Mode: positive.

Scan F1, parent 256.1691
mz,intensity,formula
167.0857,100,C13H11+
168.0891,14,
123.0442,11,
232.9233,9,
195.8958,7,
89.0597,7,
163.0389,6,
133.0862,6,
90.9766,6,
211.1444,5,
What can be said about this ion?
The ion is C17H22NO+. Likely class: Benzene and substituted derivatives. A better scan would help confirm this. Estimated probability 0.91. RT = 8.6 min

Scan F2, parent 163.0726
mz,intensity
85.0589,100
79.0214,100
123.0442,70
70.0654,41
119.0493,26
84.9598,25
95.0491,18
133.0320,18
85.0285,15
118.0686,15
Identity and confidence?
Low-mass fragments fit 95.0491 C6H7O+, 85.0285 C4H5O2+. RT = 0.3 min

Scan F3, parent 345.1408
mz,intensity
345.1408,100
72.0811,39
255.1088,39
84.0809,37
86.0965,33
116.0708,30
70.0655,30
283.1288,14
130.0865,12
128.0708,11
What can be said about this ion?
Candidate ion formulas, none certain: C13H21N4O7+ (score 0.81, explains 100%). If right, neutral C13H20N4O7, [M+H]+. Assuming C13H21N4O7+: fragments: 255.1088 C10H15N4O4+, 130.0865 C6H12NO2+, 128.0708 C6H10NO2+, 116.0708 C5H10NO2+, 86.0965 C5H12N+, 84.0809 C5H10N+, 72.0811 C4H10N+, 70.0655 C4H8N+. RT = 0.5 min

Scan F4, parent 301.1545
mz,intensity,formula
118.0864,100,C5H12NO2+
301.1552,82,C17H21N2O3+ precursor
130.1090,52,
127.0756,42,C7H11O2+
171.0765,23,C7H11N2O3+
222.0914,21,C15H12NO+
99.0441,20,C5H7O2+
60.0561,20,
70.0654,18,C4H8N+
74.0603,15,C3H8NO+
What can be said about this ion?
Best ion formula, uncertain: C17H21N2O3+. This ion alone may not settle the call. Estimated probability 0.59. RT = 2.8 min

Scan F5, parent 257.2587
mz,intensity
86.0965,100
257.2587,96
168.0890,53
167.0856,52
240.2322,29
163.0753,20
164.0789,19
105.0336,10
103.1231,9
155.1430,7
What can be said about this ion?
C15H33N2O+; most likely C15H32N2O as [M+H]+. No structure assigned. RT = 3.8 min

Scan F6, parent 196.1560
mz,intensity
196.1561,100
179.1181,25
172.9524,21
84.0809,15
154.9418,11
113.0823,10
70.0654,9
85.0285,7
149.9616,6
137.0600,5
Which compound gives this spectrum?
Low-mass fragments fit 113.0823 C4H9N4+. RT = 0.8 min

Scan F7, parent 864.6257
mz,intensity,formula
89.0598,100,C4H9O2+
133.0864,41,C6H13O3+
57.0703,30,C4H9+
71.0858,30,C5H11+
85.1013,24,C6H13+
87.0441,16,C4H7O2+
117.0910,13,C6H13O2+
73.0651,7,C4H9O+
177.1127,6,C8H17O4+
288.7601,5,
Which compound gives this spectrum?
C42H90NO16+; most likely C42H86O16 as [M+NH4]+. No structure assigned. Likely class: Organooxygen compounds. Estimated probability 0.88. RT = 5.6 min.
Possible structures for C42H86O16 [M+NH4]+ (probability): CCCCCCCCCCCCOCCOCCOCCOCCOCCOCCOCCOCCOCCOCCOCCOCCOCCOCCOCCO 0.30; something else 0.70

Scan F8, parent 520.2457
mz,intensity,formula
423.1913,100,C24H27N2O5+
100.0757,71,C5H10NO+
222.0913,65,C15H12NO+
70.0654,64,C4H8N+
240.1228,34,C12H18NO4+
424.1948,27,
283.1439,23,C17H19N2O2+
433.1770,12,C25H25N2O5+
223.0950,10,
86.0602,10,C4H8NO+
Which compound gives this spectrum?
Best ion formula, uncertain: C29H34N3O6+. Estimated probability 0.56. RT = 3.4 min

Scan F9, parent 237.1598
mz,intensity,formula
237.1597,100,C13H21N2O2+ precursor
83.0605,47,C4H7N2+
95.0855,7,C7H11+
119.0857,5,C9H11+
220.1332,3,C13H18NO2+
137.0964,3,C9H13O+
84.0638,2,
93.0699,2,
109.1013,1,
155.1067,1,
Best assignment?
C13H21N2O2+; most likely C13H20N2O2 as [M+H]+. No structure assigned. Estimated probability 0.84. RT = 2.6 min

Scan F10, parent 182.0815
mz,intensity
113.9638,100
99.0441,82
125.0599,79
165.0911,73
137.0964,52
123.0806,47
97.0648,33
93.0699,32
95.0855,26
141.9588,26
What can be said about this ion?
Best ion formula, uncertain: C9H12NO3+. Much of the strong signal is not assigned to this ion. RT = 1.8 min

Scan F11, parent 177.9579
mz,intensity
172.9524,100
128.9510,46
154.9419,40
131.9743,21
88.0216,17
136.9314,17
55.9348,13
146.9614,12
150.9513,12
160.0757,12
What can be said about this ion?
Likely inorganic or metal-containing ion. Estimated probability 0.80. RT = 1.9 min

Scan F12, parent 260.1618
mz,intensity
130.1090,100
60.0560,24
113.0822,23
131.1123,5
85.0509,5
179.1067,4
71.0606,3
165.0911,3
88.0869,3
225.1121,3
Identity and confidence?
Candidate ion formulas, none certain: C12H18N7+ (score 0.30, explains 69%). Low-mass fragments fit 113.0822 C4H9N4+. RT = 2.7 min

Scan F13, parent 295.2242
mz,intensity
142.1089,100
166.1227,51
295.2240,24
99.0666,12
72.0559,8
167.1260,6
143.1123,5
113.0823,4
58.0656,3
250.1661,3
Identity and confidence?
Candidate ion formulas, none certain: C14H27N6O+ (score 0.43, explains 84%). Low-mass fragments fit 142.1089 C5H12N5+, 99.0666 C3H7N4+, 72.0559 C2H6N3+. RT = 2.5 min

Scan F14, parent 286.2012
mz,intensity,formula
286.2012,100,C15H28NO4+ precursor
166.1228,44,C10H16NO+
184.1335,24,C10H18NO2+
141.0913,22,C8H13O2+
123.0806,11,C8H11O+
95.0855,10,C7H11+
154.1226,7,C9H16NO+
250.1800,7,C15H24NO2+
167.1261,6,
130.1091,5,
Best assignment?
Best ion formula, uncertain: C15H28NO4+. A better scan would help confirm this. Estimated probability 0.83. RT = 2.8 min

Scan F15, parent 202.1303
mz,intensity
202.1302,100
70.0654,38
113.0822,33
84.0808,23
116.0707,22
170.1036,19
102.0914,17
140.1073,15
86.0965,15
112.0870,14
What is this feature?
Candidate ion formulas, none certain: C7H16N5O2+ (score 0.58, explains 83%). If right, neutral C7H15N5O2, [M+H]+. Assuming C7H16N5O2+: fragment formulas: 170.1036 C6H12N5O+, 116.0707 C5H10NO2+, 113.0822 C4H9N4+, 112.0870 C5H10N3+, 102.0914 C5H12NO+, 86.0965 C5H12N+, 84.0808 C5H10N+, 70.0654 C4H8N+. Precursor loses CH4O to 170.1036. RT = 0.3 min

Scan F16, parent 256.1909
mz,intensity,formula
198.1492,100,C11H20NO2+
137.0600,95,C8H9O2+
180.1384,62,C11H18NO+
133.0650,60,C9H9O+
256.1905,44,C14H26NO3+ precursor
165.0911,34,
105.0700,14,C8H9+
199.1526,12,
86.0965,10,C5H12N+
163.0752,7,
What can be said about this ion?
C14H26NO3+; most likely C14H25NO3 as [M+H]+. No structure assigned. Estimated probability 0.88. RT = 2.4 min.
Possible structures for C14H25NO3 [M+H]+ (probability): CC(=O)CC(C)NCC1(CC(=O)O)CCCCC1 (in silico) 0.19; something else 0.81

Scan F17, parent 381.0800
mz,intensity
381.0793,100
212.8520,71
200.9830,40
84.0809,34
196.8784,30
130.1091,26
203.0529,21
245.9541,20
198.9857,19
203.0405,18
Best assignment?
Low-mass fragments fit 84.0809 C5H10N+. Often a marker: 84.0809 (lysine or pipecolate immonium); isomers are possible. RT = 0.3 min

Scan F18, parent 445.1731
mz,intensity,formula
445.1726,100,C24H26N2NaO5+ precursor
132.0770,66,
90.0550,16,C3H8NO2+
86.0965,13,C5H12N+
180.1019,12,C10H14NO2+
91.8879,11,
99.0443,11,C5H7O2+
125.0962,11,C8H13O+
124.0757,9,C7H10NO+
109.1013,8,C8H13+
Annotation?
The ion is C24H26N2NaO5+. Likely class: Indoles and derivatives. This ion alone may not settle the call. Estimated probability 0.97. RT = 3.4 min

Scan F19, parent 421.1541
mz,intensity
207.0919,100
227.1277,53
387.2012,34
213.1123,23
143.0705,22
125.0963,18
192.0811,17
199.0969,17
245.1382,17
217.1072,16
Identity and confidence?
Likely Losartan Carboxaldehyde, CCCCc1nc(Cl)c(C=O)n1Cc1ccc(-c2ccccc2-c2nn[nH]n2)cc1 or a close isomer (C22H21ClN6O, [M+H]+). RT = 3.7 min

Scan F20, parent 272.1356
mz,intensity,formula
194.1041,100,C8H12N5O+
272.1362,90,C10H18N5O4+ precursor
240.1091,88,C9H14N5O3+
113.0823,76,C4H9N4+
255.1340,73,
255.0862,58,
84.0809,51,C5H10N+
142.1090,50,C5H12N5+
215.0940,42,
237.1234,41,
What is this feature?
C10H18N5O4+; most likely C10H17N5O4 as [M+H]+. No structure assigned. A better scan would help confirm this. Estimated probability 0.72. RT = 0.4 min

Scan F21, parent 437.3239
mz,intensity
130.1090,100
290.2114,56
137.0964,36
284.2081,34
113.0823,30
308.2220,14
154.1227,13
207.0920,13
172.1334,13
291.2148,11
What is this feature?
Candidate ion formulas, none certain: C22H41N6O3+ (score 0.21, explains 92%). Low-mass fragments fit 172.1334 C9H18NO2+, 154.1227 C9H16NO+, 137.0964 C9H13O+, 113.0823 C4H9N4+. RT = 3.5 min

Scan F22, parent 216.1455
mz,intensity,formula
216.1454,100,C8H18N5O2+ precursor
70.0654,94,C4H8N+
113.0823,38,C4H9N4+
114.0664,25,C4H8N3O+
184.1196,23,C7H14N5O+
116.0708,19,C5H10NO2+
71.0687,13,
86.0965,12,C5H12N+
84.0809,11,C5H10N+
146.0927,9,C5H12N3O2+
Annotation?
Best ion formula, uncertain: C8H18N5O2+. Estimated probability 0.63. RT = 0.4 min

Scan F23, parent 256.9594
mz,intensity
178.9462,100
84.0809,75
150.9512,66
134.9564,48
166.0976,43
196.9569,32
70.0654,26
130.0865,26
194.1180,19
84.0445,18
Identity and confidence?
Likely inorganic or metal-containing ion. A better scan would help confirm this. Estimated probability 0.77. RT = 0.3 min
